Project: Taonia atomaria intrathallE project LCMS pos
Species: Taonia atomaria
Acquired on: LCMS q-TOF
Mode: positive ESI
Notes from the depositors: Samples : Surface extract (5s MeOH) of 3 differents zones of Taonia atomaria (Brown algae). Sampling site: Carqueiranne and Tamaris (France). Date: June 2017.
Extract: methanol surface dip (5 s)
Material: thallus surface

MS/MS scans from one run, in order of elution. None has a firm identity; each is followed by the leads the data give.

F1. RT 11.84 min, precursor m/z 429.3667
57.069 11 [C4H9+]
71.085 10 [C5H11+]
81.070 4 [C6H9+]
85.101 5 [C6H13+]
149.095 6 [C10H13O+]
163.111 14 [C11H15O+]
164.083 12 [C10H12O2+•]
165.091 100 [C10H13O2+]
166.094 12
177.091 14 [C11H13O2+]
191.107 10 [C12H15O2+]
205.122 20 [C13H17O2+]
219.138 10 [C14H19O2+]
429.372 11 [precursor]
Annotation: Best ion formula, uncertain: C29H49O2+. A better scan would help confirm this. (p = 0.88).
Possible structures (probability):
  Cc1c(C)c2c(c(C)c1O)C=CC(C)(CCCC(C)CCCC(C)CCCC(C)C)O2 as [M+H]+: 0.10
  Tocopherylquinone, CC1=C(C)C(=O)C(CCC(C)(O)CCCC(C)CCCC(C)CCCC(C)C)=C(C)C1=O as [M+H-H2O]+: 0.07
  Cc1c(C)c2c(c(C)c1O)CCC(C)(CCCC(C)CCCC(C)CCCC(C)(C)O)O2 as [M+H-H2O]+: 0.03
  13-hydroxy-alpha-tocopherol, Cc1c(C)c2c(c(C)c1O)CCC(C)(CCCC(C)CCCC(C)CCCC(C)CO)O2 as [M+H-H2O]+: 0.03
  none of these: 0.77

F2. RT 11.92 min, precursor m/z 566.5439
60.044 24 [C2H6NO+]
81.070 32 [C6H9+]
95.085 30 [C7H11+]
109.101 44 [C8H13+]
121.101 28
123.117 22 [C9H15+]
228.231 41 [C14H30NO+]
285.242 58 [C17H33O3+]
320.330 37 [C22H42N+]
337.274 48
338.342 93 [C22H44NO+]
356.352 29 [C22H46NO2+]
548.540 100 [C36H70NO2+ loss of H2O]
549.543 47
Annotation: Tentatively the lipid Cer 36:1;O2 (C36H71NO3, [M+H]+). (p = 0.54)

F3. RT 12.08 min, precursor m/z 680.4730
495.266 36 [C30H40O4P+]
496.271 8
551.328 89 [C34H48O4P+]
552.332 28
553.335 5
607.392 100 [C38H56O4P+ loss of C4H11N]
608.395 34
609.400 8
663.454 44 [C42H64O4P+ loss of NH3]
664.458 17
665.460 4
Annotation: [M+NH4]+ of C42H63O4P, probably Tris(2,4-di-tert-butylphenyl)phosphate, CC(C)(C)c1ccc(OP(=O)(Oc2ccc(C(C)(C)C)cc2C(C)(C)C)Oc2ccc(C(C)(C)C)cc2C(C)(C)C)c(C(C)(C)C)c1. (p = 0.80).
Possible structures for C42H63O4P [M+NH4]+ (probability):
  Tris(2,4-di-tert-butylphenyl)phosphate, CC(C)(C)c1ccc(OP(=O)(Oc2ccc(C(C)(C)C)cc2C(C)(C)C)Oc2ccc(C(C)(C)C)cc2C(C)(C)C)c(C(C)(C)C)c1: 0.80
  none of these: 0.20

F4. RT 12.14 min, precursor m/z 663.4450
203.177 11
283.262 29
284.265 8
339.289 10
363.289 6
439.202 12 [C26H32O4P+]
495.267 86 [C30H40O4P+]
496.270 26
551.329 100 [C34H48O4P+]
552.334 30
553.337 7
607.392 51 [C38H56O4P+ loss of C4H8]
608.396 18
663.454 12 [precursor]
Annotation: [M+H]+ of C42H63O4P, probably Tris(2,4-di-tert-butylphenyl)phosphate, CC(C)(C)c1ccc(OP(=O)(Oc2ccc(C(C)(C)C)cc2C(C)(C)C)Oc2ccc(C(C)(C)C)cc2C(C)(C)C)c(C(C)(C)C)c1. Class: Organic phosphoric acids and derivatives. (p = 0.80).
Possible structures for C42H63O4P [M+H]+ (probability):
  Tris(2,4-di-tert-butylphenyl)phosphate, CC(C)(C)c1ccc(OP(=O)(Oc2ccc(C(C)(C)C)cc2C(C)(C)C)Oc2ccc(C(C)(C)C)cc2C(C)(C)C)c(C(C)(C)C)c1: 0.80
  none of these: 0.20

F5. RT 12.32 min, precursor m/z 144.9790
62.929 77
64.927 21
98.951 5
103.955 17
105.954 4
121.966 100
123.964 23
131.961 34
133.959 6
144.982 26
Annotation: Reads as inorganic or metal-containing ion. (p = 0.80)

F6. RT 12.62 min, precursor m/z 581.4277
81.070 70 [C6H9+]
95.085 72 [C7H11+]
119.085 100 [C9H11+]
121.101 74
123.116 47 [C9H15+]
133.101 56 [C10H13+]
137.132 50 [C10H17+]
145.101 61 [C11H13+]
147.117 44 [C11H15+]
159.117 48 [C12H15+]
175.148 60 [C13H19+]
177.164 63 [C13H21+]
201.164 58 [C15H21+]
203.180 53 [C15H23+]
Annotation: C41H57O2+; most likely C41H56O2 as [M+H]+. No structure assigned. (p = 0.71)

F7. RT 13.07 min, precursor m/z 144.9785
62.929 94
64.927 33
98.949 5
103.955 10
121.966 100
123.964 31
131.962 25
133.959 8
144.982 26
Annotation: Reads as inorganic or metal-containing ion. (p = 0.80)

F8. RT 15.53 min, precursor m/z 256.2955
45.033 4
57.070 69 [C4H9+]
71.085 54 [C5H11+]
89.061 4
144.175 100 [C9H22N+]
145.180 6
Annotation: Best ion formula, uncertain: C17H38N+. (p = 0.80)

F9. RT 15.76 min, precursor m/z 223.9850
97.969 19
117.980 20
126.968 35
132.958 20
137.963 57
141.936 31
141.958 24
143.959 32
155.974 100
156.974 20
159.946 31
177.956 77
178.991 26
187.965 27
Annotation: Reads as inorganic or metal-containing ion. (p = 0.80)

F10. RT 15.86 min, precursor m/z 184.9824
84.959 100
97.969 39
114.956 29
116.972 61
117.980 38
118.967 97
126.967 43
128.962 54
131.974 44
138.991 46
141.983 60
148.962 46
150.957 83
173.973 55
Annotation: Reads as inorganic or metal-containing ion. (p = 0.80)
